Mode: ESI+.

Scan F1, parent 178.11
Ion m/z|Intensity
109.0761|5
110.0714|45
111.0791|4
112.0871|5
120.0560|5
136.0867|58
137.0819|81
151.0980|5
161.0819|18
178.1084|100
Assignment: By mass alone: 161.0819 C8H9N4+, 137.0819 C6H9N4+, 136.0867 C7H10N3+, 110.0714 C5H8N3+, 109.0761 C6H9N2+. Often a marker: 110.0714 (histidine immonium); isomers are possible. Observed at 11.0 min.

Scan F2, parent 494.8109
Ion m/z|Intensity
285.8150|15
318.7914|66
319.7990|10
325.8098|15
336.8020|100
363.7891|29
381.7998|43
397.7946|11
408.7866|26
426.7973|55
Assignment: Reads as inorganic or metal-containing ion. Confidence 0.80. Observed at 11.5 min.

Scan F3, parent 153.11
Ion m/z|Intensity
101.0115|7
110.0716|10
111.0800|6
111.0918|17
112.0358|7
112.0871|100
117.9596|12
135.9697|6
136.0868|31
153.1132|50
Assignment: Unassigned. Observed at 11.0 min.

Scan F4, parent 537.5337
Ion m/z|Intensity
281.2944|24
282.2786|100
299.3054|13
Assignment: Unassigned. Observed at 11.2 min.

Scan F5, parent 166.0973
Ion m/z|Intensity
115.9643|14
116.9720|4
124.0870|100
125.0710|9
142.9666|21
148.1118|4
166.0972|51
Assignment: By mass alone: 125.0710 C6H9N2O+, 124.0870 C6H10N3+. Observed at 11.1 min.

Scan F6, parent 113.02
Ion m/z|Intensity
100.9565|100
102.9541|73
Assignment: Reads as inorganic or metal-containing ion. This scan alone may not settle the call. Confidence 0.69. Observed at 11.4 min.

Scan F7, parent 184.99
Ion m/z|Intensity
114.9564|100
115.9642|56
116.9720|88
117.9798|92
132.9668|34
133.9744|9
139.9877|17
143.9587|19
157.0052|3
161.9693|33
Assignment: Reads as inorganic or metal-containing ion. Confidence 0.80. Observed at 11.3 min.

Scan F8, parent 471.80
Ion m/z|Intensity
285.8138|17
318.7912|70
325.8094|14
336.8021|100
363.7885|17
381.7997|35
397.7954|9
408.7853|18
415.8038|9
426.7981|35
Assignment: Reads as inorganic or metal-containing ion. Confidence 0.80. Observed at 11.4 min.

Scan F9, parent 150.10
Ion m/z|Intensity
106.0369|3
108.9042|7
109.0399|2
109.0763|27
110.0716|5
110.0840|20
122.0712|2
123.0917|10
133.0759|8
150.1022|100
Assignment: Unassigned. Observed at 11.3 min.

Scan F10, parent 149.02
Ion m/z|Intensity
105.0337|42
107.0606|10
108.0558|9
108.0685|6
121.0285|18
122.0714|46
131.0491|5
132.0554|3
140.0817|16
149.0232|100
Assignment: No annotation. Observed at 11.0 min.

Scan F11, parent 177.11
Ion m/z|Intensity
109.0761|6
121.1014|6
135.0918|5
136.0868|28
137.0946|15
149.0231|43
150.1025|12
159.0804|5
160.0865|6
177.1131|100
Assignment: By mass alone: 109.0761 C6H9N2+. Observed at 11.2 min.

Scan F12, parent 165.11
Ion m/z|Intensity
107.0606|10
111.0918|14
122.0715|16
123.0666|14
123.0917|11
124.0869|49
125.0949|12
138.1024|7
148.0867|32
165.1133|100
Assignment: By mass alone: 111.0918 C6H11N2+. Observed at 11.4 min.

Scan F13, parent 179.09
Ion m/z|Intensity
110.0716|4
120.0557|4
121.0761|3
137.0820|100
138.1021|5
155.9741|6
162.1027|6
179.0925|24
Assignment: By mass alone: 137.0820 C6H9N4+. Observed at 11.4 min.

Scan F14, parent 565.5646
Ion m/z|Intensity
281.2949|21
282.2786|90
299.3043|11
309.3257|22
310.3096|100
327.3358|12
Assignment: No confident match or formula. Observed at 11.3 min.

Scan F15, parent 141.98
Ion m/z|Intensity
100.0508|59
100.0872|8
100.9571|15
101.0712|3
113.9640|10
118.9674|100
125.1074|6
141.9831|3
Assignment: Reads as inorganic or metal-containing ion. This scan alone may not settle the call. Confidence 0.78. Observed at 11.4 min.

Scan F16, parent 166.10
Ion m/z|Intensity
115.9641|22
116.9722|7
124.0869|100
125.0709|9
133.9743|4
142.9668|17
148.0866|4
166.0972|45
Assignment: Unknown. Observed at 11.5 min.

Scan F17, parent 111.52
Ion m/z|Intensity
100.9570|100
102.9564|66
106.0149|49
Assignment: Reads as inorganic or metal-containing ion. This scan alone may not settle the call. Confidence 0.78. Observed at 11.4 min.

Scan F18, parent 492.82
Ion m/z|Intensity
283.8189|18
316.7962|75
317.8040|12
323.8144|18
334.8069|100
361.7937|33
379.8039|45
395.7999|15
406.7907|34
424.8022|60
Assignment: Reads as inorganic or metal-containing ion. Confidence 0.80. Observed at 11.3 min.

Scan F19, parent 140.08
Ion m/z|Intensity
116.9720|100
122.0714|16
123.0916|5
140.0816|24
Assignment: By mass alone: 122.0714 C6H8N3+. Observed at 11.4 min.

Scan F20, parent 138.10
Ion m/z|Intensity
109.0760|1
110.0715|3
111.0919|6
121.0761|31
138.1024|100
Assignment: No confident match or formula. Observed at 11.2 min.

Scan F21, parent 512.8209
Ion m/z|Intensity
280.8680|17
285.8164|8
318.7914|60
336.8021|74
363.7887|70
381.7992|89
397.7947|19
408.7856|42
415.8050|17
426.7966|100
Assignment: Reads as inorganic or metal-containing ion. Confidence 0.80. Observed at 11.5 min.

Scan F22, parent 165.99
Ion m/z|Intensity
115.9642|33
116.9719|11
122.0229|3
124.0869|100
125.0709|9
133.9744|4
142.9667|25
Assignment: Not annotated. Observed at 11.4 min.

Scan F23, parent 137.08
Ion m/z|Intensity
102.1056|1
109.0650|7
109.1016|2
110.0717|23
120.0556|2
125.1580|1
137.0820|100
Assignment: Not annotated. Observed at 11.2 min.

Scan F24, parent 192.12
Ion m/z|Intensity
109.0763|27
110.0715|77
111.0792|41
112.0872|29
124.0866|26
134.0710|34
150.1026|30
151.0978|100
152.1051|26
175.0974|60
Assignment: By mass alone: 124.0866 C6H10N3+. Observed at 11.0 min.

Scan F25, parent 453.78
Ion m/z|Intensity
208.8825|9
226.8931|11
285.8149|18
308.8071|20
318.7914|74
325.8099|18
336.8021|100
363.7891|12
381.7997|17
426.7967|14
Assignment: Reads as inorganic or metal-containing ion. Confidence 0.80. Observed at 11.4 min.

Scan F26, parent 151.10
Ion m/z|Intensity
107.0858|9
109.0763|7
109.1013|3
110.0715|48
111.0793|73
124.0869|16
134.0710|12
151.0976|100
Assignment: By mass alone: 109.0763 C6H9N2+, 107.0858 C8H11+. Observed at 11.0 min.

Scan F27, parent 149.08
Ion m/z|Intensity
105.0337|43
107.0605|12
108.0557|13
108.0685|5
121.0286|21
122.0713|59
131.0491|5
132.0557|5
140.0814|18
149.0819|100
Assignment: No confident match or formula. Observed at 11.4 min.

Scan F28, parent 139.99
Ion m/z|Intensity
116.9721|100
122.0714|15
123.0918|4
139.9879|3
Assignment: Reads as inorganic or metal-containing ion. This scan alone may not settle the call. Confidence 0.78. Observed at 11.5 min.

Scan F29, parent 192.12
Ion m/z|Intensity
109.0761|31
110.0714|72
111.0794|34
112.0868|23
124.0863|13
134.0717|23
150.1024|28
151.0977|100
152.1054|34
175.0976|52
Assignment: By mass alone: 124.0863 C6H10N3+, 112.0868 C5H10N3+. Observed at 11.4 min.

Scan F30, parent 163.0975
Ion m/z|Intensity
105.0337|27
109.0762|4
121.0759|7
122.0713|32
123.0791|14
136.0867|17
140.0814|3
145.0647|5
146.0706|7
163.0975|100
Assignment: By mass alone: 146.0706 C8H8N3+, 136.0867 C7H10N3+, 122.0713 C6H8N3+, 121.0759 C7H9N2+, 109.0762 C6H9N2+. Observed at 11.3 min.

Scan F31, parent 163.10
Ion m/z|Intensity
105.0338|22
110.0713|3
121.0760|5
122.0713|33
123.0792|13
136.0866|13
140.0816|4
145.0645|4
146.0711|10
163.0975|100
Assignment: No confident match or formula. Observed at 11.4 min.

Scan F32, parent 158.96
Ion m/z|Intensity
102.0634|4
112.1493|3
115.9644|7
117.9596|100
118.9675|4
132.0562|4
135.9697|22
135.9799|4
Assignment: Reads as inorganic or metal-containing ion. Confidence 0.80. Observed at 11.0 min.

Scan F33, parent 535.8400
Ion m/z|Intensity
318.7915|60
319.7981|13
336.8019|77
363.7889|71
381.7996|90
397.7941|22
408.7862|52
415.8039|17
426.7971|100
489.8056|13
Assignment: Reads as inorganic or metal-containing ion. Confidence 0.80. Observed at 11.4 min.

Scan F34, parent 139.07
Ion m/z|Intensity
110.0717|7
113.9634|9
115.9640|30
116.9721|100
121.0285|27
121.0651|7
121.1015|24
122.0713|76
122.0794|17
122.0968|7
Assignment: Not annotated. Observed at 11.1 min.

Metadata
Organisms in the study include: Homo sapiens, Felis catus
MS platform: qExactive
Extract: 70% methanol swab extract
Method: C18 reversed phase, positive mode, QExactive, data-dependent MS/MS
Data set: Fermentation Festival Samples GNPS
Tags: Fermentation
MassIVE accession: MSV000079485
